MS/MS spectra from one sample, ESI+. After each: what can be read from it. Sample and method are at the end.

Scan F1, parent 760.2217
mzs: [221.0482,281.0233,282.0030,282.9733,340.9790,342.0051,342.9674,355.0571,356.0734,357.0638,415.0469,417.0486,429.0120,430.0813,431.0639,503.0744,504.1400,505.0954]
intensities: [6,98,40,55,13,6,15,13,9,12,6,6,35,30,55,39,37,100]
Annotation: Reads as siloxane background ion. This scan alone may not settle the call. (p = 0.93). Retention time: 23.0 min.

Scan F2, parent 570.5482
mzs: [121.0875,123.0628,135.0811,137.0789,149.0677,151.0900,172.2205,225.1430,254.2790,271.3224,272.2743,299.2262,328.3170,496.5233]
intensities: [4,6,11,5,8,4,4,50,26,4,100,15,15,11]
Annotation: Ion formula probably C35H72NO4+. This scan alone may not settle the call. Much of the strong signal is not assigned to this ion. Retention time: 22.9 min.

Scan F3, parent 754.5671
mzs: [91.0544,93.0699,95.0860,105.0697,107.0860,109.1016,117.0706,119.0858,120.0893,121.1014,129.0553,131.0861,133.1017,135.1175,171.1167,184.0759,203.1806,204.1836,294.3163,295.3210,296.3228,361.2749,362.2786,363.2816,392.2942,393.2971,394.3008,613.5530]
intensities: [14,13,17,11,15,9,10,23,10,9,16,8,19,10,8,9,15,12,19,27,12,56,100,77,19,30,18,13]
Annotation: Fragments with one fitting formula: 171.1167 C13H15+, 135.1175 C10H15+, 133.1017 C10H13+, 131.0861 C10H11+, 129.0553 C6H9O3+, 121.1014 C9H13+, 119.0858 C9H11+, 117.0706 C9H9+, 109.1016 C8H13+, 107.0860 C8H11+, 105.0697 C8H9+, 95.0860 C7H11+, 93.0699 C7H9+, 91.0544 C7H7+. Formula: undetermined. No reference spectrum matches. Retention time: 22.3 min.

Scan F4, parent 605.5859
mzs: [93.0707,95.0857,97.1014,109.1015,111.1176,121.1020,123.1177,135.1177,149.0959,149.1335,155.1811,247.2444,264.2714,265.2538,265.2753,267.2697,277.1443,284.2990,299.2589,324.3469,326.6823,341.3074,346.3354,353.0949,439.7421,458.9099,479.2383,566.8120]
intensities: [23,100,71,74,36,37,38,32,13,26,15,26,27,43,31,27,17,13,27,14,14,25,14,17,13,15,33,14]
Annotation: Fragments with one fitting formula: 149.1335 C11H17+, 135.1177 C10H15+, 123.1177 C9H15+, 121.1020 C9H13+, 111.1176 C8H15+, 109.1015 C8H13+, 97.1014 C7H13+, 95.0857 C7H11+, 93.0707 C7H9+. Candidate ion formulas, none certain: C40H77O3+ 0.38. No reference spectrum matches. Retention time: 23.1 min.

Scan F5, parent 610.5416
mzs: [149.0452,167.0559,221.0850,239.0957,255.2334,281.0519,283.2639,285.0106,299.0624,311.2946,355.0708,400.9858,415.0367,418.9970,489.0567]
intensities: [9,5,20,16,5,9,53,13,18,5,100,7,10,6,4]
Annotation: Reads as siloxane background ion. (p = 0.95). Retention time: 22.5 min.

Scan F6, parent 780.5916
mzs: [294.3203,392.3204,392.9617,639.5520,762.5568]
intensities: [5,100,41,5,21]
ann: [null,null,null,null,"C45H79O7P+•"]
Annotation: Ion formula probably C45H83NO7P+. (p = 0.58). Retention time: 23.0 min.

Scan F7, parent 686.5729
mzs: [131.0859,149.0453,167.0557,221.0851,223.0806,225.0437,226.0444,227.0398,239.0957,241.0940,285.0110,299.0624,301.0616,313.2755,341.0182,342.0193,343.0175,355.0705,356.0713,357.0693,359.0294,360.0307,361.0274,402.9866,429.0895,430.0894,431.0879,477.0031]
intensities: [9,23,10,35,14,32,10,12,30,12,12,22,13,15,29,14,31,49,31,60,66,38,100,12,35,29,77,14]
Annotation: The ion is C43H76NO5+. Retention time: 22.9 min.

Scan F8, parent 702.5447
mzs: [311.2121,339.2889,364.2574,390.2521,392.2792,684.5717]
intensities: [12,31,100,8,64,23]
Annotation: The ion is C39H77NO7P+. This scan alone may not settle the call. Retention time: 22.4 min.

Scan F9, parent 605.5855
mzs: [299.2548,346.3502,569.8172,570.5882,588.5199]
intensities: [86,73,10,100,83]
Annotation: Reads as inorganic or metal-containing ion. This scan alone may not settle the call. (p = 0.78). Retention time: 22.9 min.

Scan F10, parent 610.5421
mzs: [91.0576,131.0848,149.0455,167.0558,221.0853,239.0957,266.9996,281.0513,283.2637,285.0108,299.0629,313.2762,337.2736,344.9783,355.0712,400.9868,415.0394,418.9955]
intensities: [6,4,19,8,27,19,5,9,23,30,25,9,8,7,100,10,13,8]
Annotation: Reads as siloxane background ion. (p = 0.95). Retention time: 22.7 min.

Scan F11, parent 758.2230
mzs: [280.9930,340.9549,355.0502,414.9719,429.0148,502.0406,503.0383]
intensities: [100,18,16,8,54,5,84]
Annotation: Reads as siloxane background ion. This scan alone may not settle the call. (p = 0.93). Retention time: 23.2 min.

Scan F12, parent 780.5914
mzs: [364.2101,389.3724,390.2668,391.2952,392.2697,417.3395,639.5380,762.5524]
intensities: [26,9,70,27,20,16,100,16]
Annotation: Ion formula probably C45H83NO7P+. Retention time: 22.9 min.

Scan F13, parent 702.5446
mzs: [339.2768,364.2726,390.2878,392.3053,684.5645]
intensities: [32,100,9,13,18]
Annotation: Ion formula probably C39H77NO7P+. This scan alone may not settle the call. Retention time: 22.2 min.

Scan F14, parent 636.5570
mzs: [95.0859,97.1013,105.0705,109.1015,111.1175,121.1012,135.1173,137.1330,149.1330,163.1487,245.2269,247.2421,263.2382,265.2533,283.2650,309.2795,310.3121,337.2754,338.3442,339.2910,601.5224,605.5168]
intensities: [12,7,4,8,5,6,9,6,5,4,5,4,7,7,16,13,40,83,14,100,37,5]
ann: ["C7H11+","C7H13+","C8H9+","C8H13+","C8H15+","C9H13+","C10H15+","C10H17+","C11H17+","C12H19+","C18H29+","C18H31+","C18H31O+","C18H33O+","C18H35O2+","C20H37O2+","C20H40NO+","C21H37O3+",null,"C21H39O3+","C39H69O4+ loss of H2O + NH3","C38H69O5+ loss of CH5N"]
Annotation: Ion formula probably C39H74NO5+. Class: Glycerolipids. This scan alone may not settle the call. (p = 0.87). Retention time: 22.8 min.

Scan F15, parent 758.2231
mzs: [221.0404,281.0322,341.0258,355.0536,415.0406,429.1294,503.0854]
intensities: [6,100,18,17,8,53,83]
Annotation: Reads as siloxane background ion. This scan alone may not settle the call. (p = 0.93). Retention time: 23.0 min.

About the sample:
Source: Homo sapiens
MS platform: LTQ Orbitrap Velos
Preparation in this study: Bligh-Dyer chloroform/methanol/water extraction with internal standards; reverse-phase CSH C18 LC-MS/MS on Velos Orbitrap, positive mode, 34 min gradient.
This injection: treatment: SARS-CoV-2 infection (USA-WA1/2020); material: cells; strain: HEK293T-ACE2
Project: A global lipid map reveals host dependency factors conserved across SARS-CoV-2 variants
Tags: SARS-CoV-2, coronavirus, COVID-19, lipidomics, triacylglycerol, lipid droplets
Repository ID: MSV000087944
